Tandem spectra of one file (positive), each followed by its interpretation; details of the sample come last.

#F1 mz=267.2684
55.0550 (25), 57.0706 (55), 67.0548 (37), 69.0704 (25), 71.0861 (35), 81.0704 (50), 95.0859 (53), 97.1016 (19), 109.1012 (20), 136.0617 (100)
Peaks explained: 95.0859 C7H11+, 57.0706 C4H9+. Ion formula C18H35O+; adduct and structure open. Confidence 1.00. Retention 348 s.

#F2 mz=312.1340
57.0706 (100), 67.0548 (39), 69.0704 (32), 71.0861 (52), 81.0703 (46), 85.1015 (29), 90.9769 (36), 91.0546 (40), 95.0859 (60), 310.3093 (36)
Best ion formula, uncertain: C17H18N3O3+. The call may need more than this one scan. Confidence 0.79. Retention 349 s.

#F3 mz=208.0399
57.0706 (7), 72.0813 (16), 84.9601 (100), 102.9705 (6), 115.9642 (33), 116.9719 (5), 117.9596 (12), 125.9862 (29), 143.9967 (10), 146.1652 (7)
Small ions: 72.0813 C4H10N+, 57.0706 C4H9+. Formula: undetermined. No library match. Retention 354 s.

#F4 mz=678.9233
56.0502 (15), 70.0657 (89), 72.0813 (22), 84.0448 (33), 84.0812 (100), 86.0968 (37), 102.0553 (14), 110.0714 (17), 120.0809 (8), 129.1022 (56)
Small ions: 86.0968 C5H12N+, 84.0812 C5H10N+, 70.0657 C4H8N+. Possible markers: 86.0968 (leucine or isoleucine immonium), 84.0812 (lysine or pipecolate immonium), 70.0657 (proline immonium). Formula: undetermined. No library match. Retention 369 s.

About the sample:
Species: Mus musculus
MS platform: Q Exactive Plus
Preparation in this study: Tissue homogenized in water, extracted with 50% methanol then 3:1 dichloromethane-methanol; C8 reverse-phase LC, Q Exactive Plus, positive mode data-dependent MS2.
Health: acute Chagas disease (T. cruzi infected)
Treatment: vehicle
Material: large intestine tissue
Time: 10 days of treatment
Intestine segment position: B
Dataset: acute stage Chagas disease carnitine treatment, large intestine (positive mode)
